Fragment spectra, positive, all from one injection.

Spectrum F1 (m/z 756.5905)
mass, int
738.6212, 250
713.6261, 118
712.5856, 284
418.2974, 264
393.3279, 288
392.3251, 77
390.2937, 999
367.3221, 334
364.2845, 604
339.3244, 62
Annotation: Best ion formula, uncertain: C43H83NO7P+. Retention 1394 s.

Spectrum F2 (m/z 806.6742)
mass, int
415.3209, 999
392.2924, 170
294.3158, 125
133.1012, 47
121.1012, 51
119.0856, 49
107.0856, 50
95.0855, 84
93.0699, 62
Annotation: By mass alone: 121.1012 C9H13+, 107.0856 C8H11+, 95.0855 C7H11+, 93.0699 C7H9+. No formula scored well. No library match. Retention 1379 s.

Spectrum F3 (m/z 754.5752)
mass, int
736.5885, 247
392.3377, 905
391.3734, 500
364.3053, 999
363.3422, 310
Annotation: Best ion formula, uncertain: C43H81NO7P+. Retention 1361 s.

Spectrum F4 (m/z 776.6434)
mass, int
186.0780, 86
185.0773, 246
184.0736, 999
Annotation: Probably PC O-36:1, C44H88NO7P, as [M+H]+. The selected precursor is its M+2 isotope peak. Confidence 0.75. Retention 1387 s.

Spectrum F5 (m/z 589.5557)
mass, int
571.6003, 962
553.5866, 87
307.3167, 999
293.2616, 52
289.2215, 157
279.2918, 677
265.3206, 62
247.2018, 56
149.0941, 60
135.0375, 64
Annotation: Best ion formula, uncertain: C39H73O3+. A better scan would help confirm this. Much of the strong signal is not assigned to this ion. Retention 1388 s.

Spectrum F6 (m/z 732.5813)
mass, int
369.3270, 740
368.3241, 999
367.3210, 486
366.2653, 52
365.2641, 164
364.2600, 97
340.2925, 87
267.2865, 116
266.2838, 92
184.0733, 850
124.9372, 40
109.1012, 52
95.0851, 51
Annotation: Best ion formula, uncertain: C41H81NO7P+. The selected precursor is its M+2 isotope peak. Retention 1384 s.

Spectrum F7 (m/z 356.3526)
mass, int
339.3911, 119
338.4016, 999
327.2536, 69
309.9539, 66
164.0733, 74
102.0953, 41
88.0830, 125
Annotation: Best ion formula, uncertain: C22H46NO2+. Much of the strong signal is not assigned to this ion. Retention 1363 s.

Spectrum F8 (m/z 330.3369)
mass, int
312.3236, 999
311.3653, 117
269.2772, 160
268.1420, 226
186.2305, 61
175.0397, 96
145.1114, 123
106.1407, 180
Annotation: Best ion formula, uncertain: C20H44NO2+. Retention 1362 s.

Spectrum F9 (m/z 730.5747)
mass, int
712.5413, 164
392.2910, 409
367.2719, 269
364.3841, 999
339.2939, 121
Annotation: Best ion formula, uncertain: C41H81NO7P+. Much of the strong signal is not assigned to this ion. Retention 1380 s.

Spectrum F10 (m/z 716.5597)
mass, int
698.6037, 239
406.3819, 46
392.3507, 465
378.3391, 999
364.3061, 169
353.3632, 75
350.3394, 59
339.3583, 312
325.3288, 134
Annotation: Ion formula C40H79NO7P+; adduct and structure open. A better scan would help confirm this. Retention 1362 s.

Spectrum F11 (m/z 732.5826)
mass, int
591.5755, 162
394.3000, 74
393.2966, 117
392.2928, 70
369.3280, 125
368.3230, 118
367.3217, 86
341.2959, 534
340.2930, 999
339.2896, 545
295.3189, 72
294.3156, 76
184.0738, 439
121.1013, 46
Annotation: Best ion formula, uncertain: C41H81NO7P+. The selected precursor is its M+2 isotope peak. Retention 1392 s.

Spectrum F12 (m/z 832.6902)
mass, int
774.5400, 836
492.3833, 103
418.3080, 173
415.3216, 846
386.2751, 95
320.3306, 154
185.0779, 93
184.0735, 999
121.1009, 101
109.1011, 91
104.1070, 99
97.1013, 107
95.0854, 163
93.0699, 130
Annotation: By mass alone: 121.1009 C9H13+, 109.1011 C8H13+, 104.1070 C5H14NO+, 97.1013 C7H13+, 95.0854 C7H11+, 93.0699 C7H9+. No formula scored well. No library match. Retention 1382 s.

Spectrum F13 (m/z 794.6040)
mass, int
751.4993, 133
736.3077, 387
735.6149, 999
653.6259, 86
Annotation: Ion formula C44H86NNaO7P+; adduct and structure open. A better scan would help confirm this. Retention 1369 s.

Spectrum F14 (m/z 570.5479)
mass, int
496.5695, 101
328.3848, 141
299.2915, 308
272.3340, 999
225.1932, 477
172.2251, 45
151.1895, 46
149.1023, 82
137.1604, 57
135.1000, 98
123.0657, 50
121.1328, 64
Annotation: Best ion formula, uncertain: C35H72NO4+. A better scan would help confirm this. Much of the strong signal is not assigned to this ion. Retention 1369 s.

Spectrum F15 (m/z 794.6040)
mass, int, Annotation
794.6044, 136, precursor
735.5310, 871, C41H77NaO7P+ (C3H9N lost)
653.5486, 192, 
631.5666, 137, C41H75O4+
611.5381, 162, C39H72NaO3+
589.5563, 195, C39H73O3+
307.2998, 42, C21H39O+
279.2686, 253, C19H35O+
164.0086, 189, C2H8NNaO4P+
146.9820, 999, C2H5NaO4P+
121.1013, 43, C9H13+
120.9663, 98, 
109.1014, 43, C8H13+
95.0856, 68, C7H11+
Annotation: Tentatively the lipid PC O-36:2 (C44H86NO7P, [M+Na]+). Confidence 0.63. Retention 1368 s.

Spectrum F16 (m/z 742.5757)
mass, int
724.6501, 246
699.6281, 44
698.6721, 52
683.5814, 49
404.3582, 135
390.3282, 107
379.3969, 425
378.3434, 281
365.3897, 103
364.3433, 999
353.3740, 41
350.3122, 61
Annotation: Best ion formula, uncertain: C42H81NO7P+. A better scan would help confirm this. Much of the strong signal is not assigned to this ion. Retention 1364 s.

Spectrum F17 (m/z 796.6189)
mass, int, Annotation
737.5470, 999, C41H79NaO7P+ (C3H9N lost)
613.5540, 269, 
591.5724, 539, C39H75O3+
146.9821, 743, C2H5NaO4P+
Annotation: Best ion formula, uncertain: C44H88NNaO7P+. Class: Glycerophospholipids. Confidence 0.80. Retention 1387 s.

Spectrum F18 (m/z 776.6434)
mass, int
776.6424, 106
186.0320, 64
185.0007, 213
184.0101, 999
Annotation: Best ion formula, uncertain: C44H89NO7P+. The selected precursor is its M+2 isotope peak. Retention 1387 s.

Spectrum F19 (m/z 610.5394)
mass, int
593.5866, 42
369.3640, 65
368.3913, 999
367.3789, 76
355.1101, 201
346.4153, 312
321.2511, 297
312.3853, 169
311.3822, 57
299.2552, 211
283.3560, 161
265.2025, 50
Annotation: Ion formula C37H72NO5+; adduct and structure open. A better scan would help confirm this. Retention 1377 s.

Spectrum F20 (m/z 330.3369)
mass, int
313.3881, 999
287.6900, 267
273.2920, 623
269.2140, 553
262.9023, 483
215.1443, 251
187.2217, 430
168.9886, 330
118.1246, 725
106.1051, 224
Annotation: Best ion formula, uncertain: C20H44NO2+. Much of the strong signal is not assigned to this ion. Retention 1397 s.

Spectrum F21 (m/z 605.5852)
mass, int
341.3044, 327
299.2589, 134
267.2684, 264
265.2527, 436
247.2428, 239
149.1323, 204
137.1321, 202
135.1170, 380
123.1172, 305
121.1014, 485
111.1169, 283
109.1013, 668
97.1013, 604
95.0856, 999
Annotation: Reads as inorganic or metal-containing ion. A better scan would help confirm this. Confidence 0.78. Retention 1367 s.

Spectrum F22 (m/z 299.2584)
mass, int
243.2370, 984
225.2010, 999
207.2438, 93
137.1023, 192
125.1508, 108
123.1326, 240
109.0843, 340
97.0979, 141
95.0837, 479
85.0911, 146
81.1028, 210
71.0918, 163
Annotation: Ion formula C18H35O3+; adduct and structure open. A better scan would help confirm this. Much of the strong signal is not assigned to this ion. Retention 1372 s.

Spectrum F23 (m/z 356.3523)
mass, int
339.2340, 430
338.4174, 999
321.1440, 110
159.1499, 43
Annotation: Ion formula C22H46NO2+; adduct and structure open. Much of the strong signal is not assigned to this ion. Retention 1373 s.

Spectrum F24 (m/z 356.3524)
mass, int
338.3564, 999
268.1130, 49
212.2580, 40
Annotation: Ion formula C22H46NO2+; adduct and structure open. Much of the strong signal is not assigned to this ion. Retention 1391 s.

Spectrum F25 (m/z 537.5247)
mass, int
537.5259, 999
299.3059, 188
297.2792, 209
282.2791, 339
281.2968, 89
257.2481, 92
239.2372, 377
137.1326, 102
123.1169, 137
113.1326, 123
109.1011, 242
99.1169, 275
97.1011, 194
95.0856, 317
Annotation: By mass alone: 137.1326 C10H17+, 123.1169 C9H15+, 113.1326 C8H17+, 109.1011 C8H13+, 99.1169 C7H15+, 97.1011 C7H13+, 95.0856 C7H11+. No formula scored well. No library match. Retention 1360 s.

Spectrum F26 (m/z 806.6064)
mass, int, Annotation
788.6216, 163, 
762.5316, 69, 
446.2991, 106, 
420.2911, 999, C28H38NO2+
415.2654, 103, 
392.2688, 218, 
387.2628, 396, 
Annotation: Best ion formula, uncertain: C47H85NO7P+. Class: Glycerophospholipids. Confidence 0.59. Retention 1397 s.

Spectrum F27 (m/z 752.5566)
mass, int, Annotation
752.5571, 135, precursor
709.5148, 909, C39H75NaO7P+ (C2H5N lost)
611.5380, 272, C39H72NaO3+
589.5560, 352, C39H73O3+
469.2692, 300, C23H43NaO6P+
417.2379, 90, C19H39NaO6P+
279.2685, 416, C19H35O+
164.0085, 999, C2H8NNaO4P+
145.9979, 125, C2H6NNaO3P+
135.1170, 90, C10H15+
121.1012, 86, C9H13+
120.9662, 620, 
97.1012, 82, C7H13+
95.0856, 102, C7H11+
Annotation: Best ion formula, uncertain: C41H80NNaO7P+. Class: Glycerophospholipids. A better scan would help confirm this. Confidence 0.90. Retention 1384 s.

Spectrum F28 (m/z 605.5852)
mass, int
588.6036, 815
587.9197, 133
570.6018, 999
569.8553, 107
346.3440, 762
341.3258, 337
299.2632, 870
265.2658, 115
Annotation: Reads as inorganic or metal-containing ion. A better scan would help confirm this. Confidence 0.78. Retention 1367 s.

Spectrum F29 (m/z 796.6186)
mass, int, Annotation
737.5458, 999, C41H79NaO7P+ (C3H9N lost)
736.5344, 74, 
613.5543, 271, 
591.5715, 553, C39H75O3+
146.9819, 856, C2H5NaO4P+
Annotation: Best ion formula, uncertain: C44H88NNaO7P+. Class: Glycerophospholipids. Confidence 0.80. Retention 1378 s.

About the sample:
Organism or sample type: Homo sapiens
Instrument: LTQ Orbitrap Velos
Preparation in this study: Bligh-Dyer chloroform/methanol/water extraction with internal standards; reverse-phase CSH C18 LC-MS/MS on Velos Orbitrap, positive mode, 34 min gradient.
Time: 48 h
Strain: HEK293T
Material: cells
Study: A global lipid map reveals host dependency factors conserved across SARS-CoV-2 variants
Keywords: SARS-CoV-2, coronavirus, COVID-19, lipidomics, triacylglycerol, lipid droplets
